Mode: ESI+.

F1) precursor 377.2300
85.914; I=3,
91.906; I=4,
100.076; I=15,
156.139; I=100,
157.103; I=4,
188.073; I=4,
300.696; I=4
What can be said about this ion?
Small ions: 156.139 C9H18NO+, 100.076 C5H10NO+. Observed at 441 s.

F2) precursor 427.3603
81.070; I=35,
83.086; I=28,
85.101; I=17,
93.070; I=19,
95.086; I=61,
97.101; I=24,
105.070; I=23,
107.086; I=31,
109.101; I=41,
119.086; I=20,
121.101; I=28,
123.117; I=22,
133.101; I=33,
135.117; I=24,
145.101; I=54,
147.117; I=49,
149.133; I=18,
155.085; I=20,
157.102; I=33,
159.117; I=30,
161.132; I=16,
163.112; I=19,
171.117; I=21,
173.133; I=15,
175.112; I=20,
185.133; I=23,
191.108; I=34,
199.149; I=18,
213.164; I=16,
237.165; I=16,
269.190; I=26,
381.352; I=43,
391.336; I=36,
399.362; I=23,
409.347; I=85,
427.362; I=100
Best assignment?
Small ions: 173.133 C13H17+, 171.117 C13H15+, 163.112 C11H15O+, 161.132 C12H17+, 159.117 C12H15+, 157.102 C12H13+, 155.085 C12H11+, 149.133 C11H17+, 147.117 C11H15+, 145.101 C11H13+, 135.117 C10H15+, 133.101 C10H13+, 123.117 C9H15+, 121.101 C9H13+, 119.086 C9H11+, 109.101 C8H13+, 107.086 C8H11+, 105.070 C8H9+, 97.101 C7H13+, 95.086 C7H11+, 93.070 C7H9+, 85.101 C6H13+, 83.086 C6H11+, 81.070 C6H9+. Observed at 456 s.

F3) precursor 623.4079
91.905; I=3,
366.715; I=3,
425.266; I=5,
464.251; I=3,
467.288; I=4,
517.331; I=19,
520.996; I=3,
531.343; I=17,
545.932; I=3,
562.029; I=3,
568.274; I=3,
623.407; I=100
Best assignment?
Ion formula probably C40H56NaO4+. This ion alone may not settle the call. Observed at 481 s.

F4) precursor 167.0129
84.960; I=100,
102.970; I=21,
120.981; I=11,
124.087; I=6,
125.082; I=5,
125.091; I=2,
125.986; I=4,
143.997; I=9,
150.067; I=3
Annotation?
Likely inorganic or metal-containing ion. Estimated probability 0.80. Observed at 490 s.

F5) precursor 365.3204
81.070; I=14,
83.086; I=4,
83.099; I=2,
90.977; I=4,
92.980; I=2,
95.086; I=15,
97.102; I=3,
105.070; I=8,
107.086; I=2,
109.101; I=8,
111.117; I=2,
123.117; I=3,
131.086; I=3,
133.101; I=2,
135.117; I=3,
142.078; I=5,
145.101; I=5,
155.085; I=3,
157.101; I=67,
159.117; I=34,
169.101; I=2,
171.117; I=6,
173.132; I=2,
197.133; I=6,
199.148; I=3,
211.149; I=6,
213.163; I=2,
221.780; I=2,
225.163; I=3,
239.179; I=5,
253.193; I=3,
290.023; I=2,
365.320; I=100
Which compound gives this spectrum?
Ion formula probably C27H41+. Estimated probability 0.78. Observed at 498 s.
Assigned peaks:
  81.070 C6H9+
  83.086 C6H11+
  95.086 C7H11+
  97.102 C7H13+
  105.070 C8H9+
  109.101 C8H13+
  123.117 C9H15+
  145.101 C11H13+
  155.085 C12H11+
  157.101 C12H13+
  159.117 C12H15+
  171.117 C13H15+
  197.133 C15H17+
  199.148 C15H19+
  211.149 C16H19+
  225.163 C17H21+
  365.320 C27H41+ precursor

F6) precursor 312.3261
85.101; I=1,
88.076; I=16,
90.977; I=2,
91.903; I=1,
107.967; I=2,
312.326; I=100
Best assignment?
Ion formula probably C20H42NO+. Estimated probability 0.74. Observed at 503 s.
Assigned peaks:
  88.076 C4H10NO+
  312.326 C20H42NO+ precursor
Ranked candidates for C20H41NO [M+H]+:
  4-hexadecylmorpholine, CCCCCCCCCCCCCCCCN1CCOCC1 0.06
  N-hexadecylbutanamide, CCCCCCCCCCCCCCCCNC(=O)CCC 0.04
  none of these 0.90

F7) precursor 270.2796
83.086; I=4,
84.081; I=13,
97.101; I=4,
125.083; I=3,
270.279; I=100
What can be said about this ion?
C17H36NO+; most likely C17H35NO as [M+H]+. No structure assigned. Estimated probability 0.71. Observed at 524 s.
Assigned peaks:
  83.086 C6H11+
  84.081 C5H10N+
  97.101 C7H13+
  270.279 C17H36NO+ precursor

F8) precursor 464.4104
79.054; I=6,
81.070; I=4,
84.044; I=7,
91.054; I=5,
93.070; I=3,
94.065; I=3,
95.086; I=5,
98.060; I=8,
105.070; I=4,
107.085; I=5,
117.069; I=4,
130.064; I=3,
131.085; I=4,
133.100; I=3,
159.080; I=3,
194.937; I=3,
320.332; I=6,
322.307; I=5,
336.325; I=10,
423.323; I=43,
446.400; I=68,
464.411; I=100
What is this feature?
A weak lead: Cer 29:3;O2, C29H53NO3, [M+H]+. Estimated probability 0.56. Observed at 528 s.
Assigned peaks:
  79.054 C6H7+
  81.070 C6H9+
  84.044 C4H6NO+
  91.054 C7H7+
  93.070 C7H9+
  94.065 C6H8N+
  95.086 C7H11+
  98.060 C5H8NO+
  105.070 C8H9+
  107.085 C8H11+
  117.069 C9H9+
  131.085 C10H11+
  159.080 C11H11O+
  320.332 C22H42N+
  336.325 C22H42NO+
  446.400 C29H52NO2+
  464.411 C29H54NO3+ precursor

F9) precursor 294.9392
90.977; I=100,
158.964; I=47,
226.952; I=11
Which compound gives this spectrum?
Likely inorganic or metal-containing ion. Estimated probability 0.80. Observed at 528 s.

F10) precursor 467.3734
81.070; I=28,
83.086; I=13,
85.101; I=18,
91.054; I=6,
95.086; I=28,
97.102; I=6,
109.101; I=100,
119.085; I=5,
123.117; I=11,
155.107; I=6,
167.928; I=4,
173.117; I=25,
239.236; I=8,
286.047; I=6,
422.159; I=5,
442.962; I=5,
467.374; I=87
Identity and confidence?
Ion formula probably C28H51O5+. Estimated probability 0.73. Observed at 531 s.
Assigned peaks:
  81.070 C6H9+
  83.086 C6H11+
  85.101 C6H13+
  91.054 C7H7+
  95.086 C7H11+
  97.102 C7H13+
  109.101 C8H13+
  119.085 C9H11+
  123.117 C9H15+
  155.107 C9H15O2+
  173.117 C9H17O3+
  467.374 C28H51O5+ precursor

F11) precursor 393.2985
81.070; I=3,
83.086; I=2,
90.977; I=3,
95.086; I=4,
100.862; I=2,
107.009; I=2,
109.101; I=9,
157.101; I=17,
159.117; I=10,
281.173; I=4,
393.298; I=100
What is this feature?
Tentative formulas, best first: C22H42NaO4+ (score 0.11, explains 72%). Small ions: 159.117 C12H15+, 157.101 C12H13+, 109.101 C8H13+, 95.086 C7H11+, 81.070 C6H9+. Observed at 540 s.

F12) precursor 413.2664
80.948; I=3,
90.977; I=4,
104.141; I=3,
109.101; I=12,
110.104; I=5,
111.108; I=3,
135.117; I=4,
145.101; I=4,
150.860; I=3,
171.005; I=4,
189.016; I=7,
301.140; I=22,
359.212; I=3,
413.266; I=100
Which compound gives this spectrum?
The ion is C24H38NaO4+. Observed at 541 s.

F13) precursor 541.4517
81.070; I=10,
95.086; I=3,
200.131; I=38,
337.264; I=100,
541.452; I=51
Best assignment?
[M+H]+ of C38H56N2; best candidate, uncertain: Sandacrabin A, CC(C)=CCCC(C)=CCCC(C)=CCn1c(C=C(C)CCC=C(C)CCC=C(C)C)nc2cc(C)c(C)cc21. Estimated probability 0.67. Observed at 549 s.
Assigned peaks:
  81.070 C6H9+
  200.131 C13H16N2+•
  337.264 C23H33N2+
  541.452 C38H57N2+ precursor
Ranked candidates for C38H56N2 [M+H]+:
  Sandacrabin A, CC(C)=CCCC(C)=CCCC(C)=CCn1c(C=C(C)CCC=C(C)CCC=C(C)C)nc2cc(C)c(C)cc21 0.67
  none of these 0.33

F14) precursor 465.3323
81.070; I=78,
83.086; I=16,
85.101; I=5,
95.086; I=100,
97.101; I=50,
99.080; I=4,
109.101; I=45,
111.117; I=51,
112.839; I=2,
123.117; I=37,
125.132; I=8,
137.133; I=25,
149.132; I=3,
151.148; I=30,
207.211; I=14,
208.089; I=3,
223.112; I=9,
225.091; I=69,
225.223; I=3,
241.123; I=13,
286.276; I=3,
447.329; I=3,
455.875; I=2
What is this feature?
Small ions: 151.148 C11H19+, 137.133 C10H17+, 125.132 C9H17+, 123.117 C9H15+, 111.117 C8H15+, 109.101 C8H13+, 97.101 C7H13+, 95.086 C7H11+, 83.086 C6H11+, 81.070 C6H9+. Observed at 556 s.

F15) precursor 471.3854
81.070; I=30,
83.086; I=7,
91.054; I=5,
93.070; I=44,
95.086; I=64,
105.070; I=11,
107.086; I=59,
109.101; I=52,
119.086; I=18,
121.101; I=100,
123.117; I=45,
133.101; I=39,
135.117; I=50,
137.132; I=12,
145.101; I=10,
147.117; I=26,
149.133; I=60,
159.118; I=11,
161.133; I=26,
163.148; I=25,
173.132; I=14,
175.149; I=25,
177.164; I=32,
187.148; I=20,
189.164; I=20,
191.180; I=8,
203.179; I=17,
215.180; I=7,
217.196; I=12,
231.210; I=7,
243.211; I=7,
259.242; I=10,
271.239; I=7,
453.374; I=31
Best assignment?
C31H51O3+; most likely C31H50O3 as [M+H]+. No structure assigned. Estimated probability 0.90. Observed at 563 s.
Assigned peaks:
  81.070 C6H9+
  83.086 C6H11+
  91.054 C7H7+
  93.070 C7H9+
  95.086 C7H11+
  105.070 C8H9+
  107.086 C8H11+
  109.101 C8H13+
  119.086 C9H11+
  121.101 C9H13+
  123.117 C9H15+
  133.101 C10H13+
  135.117 C10H15+
  137.132 C10H17+
  145.101 C11H13+
  147.117 C11H15+
  149.133 C11H17+
  159.118 C12H15+
  161.133 C12H17+
  163.148 C12H19+
  173.132 C13H17+
  175.149 C13H19+
  177.164 C13H21+
  187.148 C14H19+
  189.164 C14H21+
  191.180 C14H23+
  203.179 C15H23+
  215.180 C16H23+
  217.196 C16H25+
  243.211 C18H27+
  259.242 C19H31+
  453.374 C31H49O2+

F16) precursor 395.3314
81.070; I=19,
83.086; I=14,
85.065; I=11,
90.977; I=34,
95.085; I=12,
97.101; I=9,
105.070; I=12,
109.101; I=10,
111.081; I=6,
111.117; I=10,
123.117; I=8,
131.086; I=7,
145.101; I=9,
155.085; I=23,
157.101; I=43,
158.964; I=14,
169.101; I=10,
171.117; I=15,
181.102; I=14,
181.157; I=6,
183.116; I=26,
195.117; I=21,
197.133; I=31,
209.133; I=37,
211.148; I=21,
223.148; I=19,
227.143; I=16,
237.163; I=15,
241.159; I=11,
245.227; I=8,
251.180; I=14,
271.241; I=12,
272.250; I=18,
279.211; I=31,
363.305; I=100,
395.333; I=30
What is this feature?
Ion formula probably C28H43O+. Estimated probability 0.57. Observed at 569 s.
Assigned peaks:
  81.070 C6H9+
  83.086 C6H11+
  85.065 C5H9O+
  95.085 C7H11+
  97.101 C7H13+
  105.070 C8H9+
  109.101 C8H13+
  111.081 C7H11O+
  111.117 C8H15+
  123.117 C9H15+
  131.086 C10H11+
  145.101 C11H13+
  155.085 C12H11+
  157.101 C12H13+
  169.101 C13H13+
  171.117 C13H15+
  181.102 C14H13+
  183.116 C14H15+
  195.117 C15H15+
  197.133 C15H17+
  209.133 C16H17+
  211.148 C16H19+
  223.148 C17H19+
  227.143 C16H19O+
  241.159 C17H21O+
  245.227 C18H29+
  251.180 C19H23+
  272.250 C20H32+•
  279.211 C21H27+
  363.305 C27H39+
  395.333 C28H43O+ precursor
Ranked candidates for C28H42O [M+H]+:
  dehydroergosterol, CC(C)C(C)C=CC(C)C1CCC2C3=CC=C4CC(O)CCC4(C)C3=CCC21C 0.22
  CC(C)C(C)C=CC(C)C1CCC2C3=CC(O)C45CC4CCC5(C)C3=CCC21C 0.09
  Ergosta-4,6,8,22E-tetraen-11beta-OL, CC(C)C(C)C=CC(C)C1CCC2C3=C(C(O)CC21C)C1(C)CCCC=C1C=C3 0.03
  none of these 0.66

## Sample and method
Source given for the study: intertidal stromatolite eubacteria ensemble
Instrument: Q Exactive
Preparation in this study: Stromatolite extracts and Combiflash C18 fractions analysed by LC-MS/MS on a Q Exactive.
Setting: intertidal pool
Title: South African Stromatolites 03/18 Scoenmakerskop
